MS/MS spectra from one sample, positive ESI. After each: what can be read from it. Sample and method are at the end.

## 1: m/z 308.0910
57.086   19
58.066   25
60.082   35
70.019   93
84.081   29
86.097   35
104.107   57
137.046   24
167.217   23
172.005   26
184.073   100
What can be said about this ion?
Small ions: 104.107 C5H14NO+, 86.097 C5H12N+, 84.081 C5H10N+, 60.082 C3H10N+, 58.066 C3H8N+. Often a marker: 104.107 (choline), 84.081 (lysine or pipecolate immonium); isomers are possible. Retention 3.4 min.

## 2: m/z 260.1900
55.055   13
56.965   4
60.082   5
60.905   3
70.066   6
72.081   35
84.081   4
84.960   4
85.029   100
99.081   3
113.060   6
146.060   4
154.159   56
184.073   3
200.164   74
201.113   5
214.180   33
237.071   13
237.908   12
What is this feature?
Small ions: 154.159 C10H20N+, 72.081 C4H10N+, 70.066 C4H8N+, 55.055 C4H7+. Retention 3.3 min.

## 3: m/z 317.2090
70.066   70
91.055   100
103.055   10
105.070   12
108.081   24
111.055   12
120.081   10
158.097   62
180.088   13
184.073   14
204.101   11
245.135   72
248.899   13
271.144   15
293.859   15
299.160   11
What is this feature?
Small ions: 111.055 C5H7N2O+, 108.081 C7H10N+, 105.070 C8H9+, 103.055 C8H7+, 91.055 C7H7+, 70.066 C4H8N+. Often a marker: 91.055 (benzyl or tropylium), 70.066 (proline immonium); isomers are possible. Retention 3.3 min.

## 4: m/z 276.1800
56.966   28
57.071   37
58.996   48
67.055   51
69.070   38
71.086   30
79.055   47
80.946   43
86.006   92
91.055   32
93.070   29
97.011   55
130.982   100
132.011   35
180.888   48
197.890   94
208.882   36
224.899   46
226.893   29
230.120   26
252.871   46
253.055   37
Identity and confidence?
Ion formula C13H26NO5+; adduct and structure open. A better scan would help confirm this. Some main peaks are unassigned, so the spectrum may be mixed. Retention 3.4 min.

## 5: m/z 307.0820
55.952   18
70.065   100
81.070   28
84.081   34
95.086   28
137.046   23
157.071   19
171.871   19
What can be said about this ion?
Small ions: 95.086 C7H11+, 84.081 C5H10N+, 81.070 C6H9+, 70.065 C4H8N+. Often a marker: 84.081 (lysine or pipecolate immonium), 70.065 (proline immonium); isomers are possible. Retention 3.4 min.

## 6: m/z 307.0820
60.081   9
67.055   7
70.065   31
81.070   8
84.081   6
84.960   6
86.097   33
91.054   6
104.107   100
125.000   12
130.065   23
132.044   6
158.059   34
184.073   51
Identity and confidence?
Small ions: 104.107 C5H14NO+, 91.054 C7H7+, 86.097 C5H12N+, 84.081 C5H10N+, 81.070 C6H9+, 70.065 C4H8N+, 67.055 C5H7+, 60.081 C3H10N+. Often a marker: 104.107 (choline), 70.065 (proline immonium); isomers are possible. Retention 3.3 min.

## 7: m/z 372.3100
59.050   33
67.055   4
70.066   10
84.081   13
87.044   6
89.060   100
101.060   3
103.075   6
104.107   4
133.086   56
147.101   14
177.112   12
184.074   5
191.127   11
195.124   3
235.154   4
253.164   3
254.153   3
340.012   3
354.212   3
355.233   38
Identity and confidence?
Tentative composition C21H42NO4+. Confidence 0.60. Retention 3.4 min.
Peak assignments: 191.127 C9H19O4+; 147.101 C7H15O3+; 104.107 C5H14NO+; 103.075 C5H11O2+; 87.044 C4H7O2+; 84.081 C5H10N+; 70.066 C4H8N+; 59.050 C3H7O+

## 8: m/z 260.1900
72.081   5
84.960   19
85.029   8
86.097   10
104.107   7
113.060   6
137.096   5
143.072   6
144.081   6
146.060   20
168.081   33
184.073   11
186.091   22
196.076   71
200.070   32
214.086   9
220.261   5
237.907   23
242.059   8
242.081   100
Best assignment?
Small ions: 86.097 C5H12N+, 72.081 C4H10N+. Retention 3.4 min.

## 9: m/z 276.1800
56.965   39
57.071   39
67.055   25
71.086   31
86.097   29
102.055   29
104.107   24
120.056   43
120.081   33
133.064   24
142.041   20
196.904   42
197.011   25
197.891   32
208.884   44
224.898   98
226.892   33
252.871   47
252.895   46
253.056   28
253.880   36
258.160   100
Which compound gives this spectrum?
Small ions: 120.081 C8H10N+, 104.107 C5H14NO+, 102.055 C4H8NO2+, 86.097 C5H12N+, 71.086 C5H11+, 67.055 C5H7+, 57.071 C4H9+. Often a marker: 120.081 (phenylalanine immonium), 104.107 (choline), 86.097 (leucine or isoleucine immonium); isomers are possible. Retention 3.3 min.

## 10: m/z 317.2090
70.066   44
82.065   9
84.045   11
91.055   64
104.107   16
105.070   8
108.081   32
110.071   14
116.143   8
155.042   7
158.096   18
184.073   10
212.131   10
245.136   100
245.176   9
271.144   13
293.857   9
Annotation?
Small ions: 116.143 C7H18N+, 108.081 C7H10N+, 104.107 C5H14NO+, 91.055 C7H7+, 84.045 C4H6NO+, 82.065 C5H8N+, 70.066 C4H8N+. Often a marker: 104.107 (choline), 91.055 (benzyl or tropylium), 70.066 (proline immonium); isomers are possible. Retention 3.3 min.

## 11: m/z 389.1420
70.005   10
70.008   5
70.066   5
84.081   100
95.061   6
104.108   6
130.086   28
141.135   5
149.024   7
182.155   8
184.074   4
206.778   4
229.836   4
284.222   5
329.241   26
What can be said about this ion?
Small ions: 104.108 C5H14NO+, 95.061 C5H7N2+, 84.081 C5H10N+, 70.066 C4H8N+. Often a marker: 84.081 (lysine or pipecolate immonium); isomers are possible. Retention 3.3 min.

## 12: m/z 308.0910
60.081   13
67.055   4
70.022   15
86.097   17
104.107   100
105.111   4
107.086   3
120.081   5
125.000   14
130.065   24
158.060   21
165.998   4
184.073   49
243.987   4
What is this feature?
Small ions: 130.065 C9H8N+, 120.081 C8H10N+, 104.107 C5H14NO+, 86.097 C5H12N+, 60.081 C3H10N+. Often a marker: 130.065 (indole methylene), 104.107 (choline); isomers are possible. Retention 3.3 min.

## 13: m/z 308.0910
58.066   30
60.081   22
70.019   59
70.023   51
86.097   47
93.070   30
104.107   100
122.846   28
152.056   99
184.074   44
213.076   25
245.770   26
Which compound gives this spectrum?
Small ions: 104.107 C5H14NO+, 93.070 C7H9+, 86.097 C5H12N+, 60.081 C3H10N+, 58.066 C3H8N+. Often a marker: 104.107 (choline); isomers are possible. Retention 3.4 min.

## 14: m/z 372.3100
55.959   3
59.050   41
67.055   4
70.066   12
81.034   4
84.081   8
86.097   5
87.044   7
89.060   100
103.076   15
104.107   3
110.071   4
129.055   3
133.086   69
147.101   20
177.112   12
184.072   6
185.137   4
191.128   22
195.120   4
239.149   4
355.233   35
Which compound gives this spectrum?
Tentative composition C21H42NO4+. Confidence 0.60. Retention 3.4 min.
Peak assignments: 191.128 C9H19O4+; 147.101 C7H15O3+; 103.076 C5H11O2+; 87.044 C4H7O2+; 86.097 C5H12N+; 84.081 C5H10N+; 70.066 C4H8N+; 67.055 C5H7+; 59.050 C3H7O+

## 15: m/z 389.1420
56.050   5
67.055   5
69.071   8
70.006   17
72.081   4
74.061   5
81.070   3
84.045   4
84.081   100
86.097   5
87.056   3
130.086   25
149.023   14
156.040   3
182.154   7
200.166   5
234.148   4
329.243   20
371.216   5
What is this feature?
Small ions: 84.081 C5H10N+, 74.061 C3H8NO+, 69.071 C5H9+. Often a marker: 84.081 (lysine or pipecolate immonium); isomers are possible. Retention 3.3 min.

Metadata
Instrument: Q Exactive
Preparation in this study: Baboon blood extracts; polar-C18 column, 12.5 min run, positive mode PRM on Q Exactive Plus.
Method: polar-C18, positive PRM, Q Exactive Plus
Run type: pooled QC
Study: Massive UTEP BB Pos PRM 04192019
MassIVE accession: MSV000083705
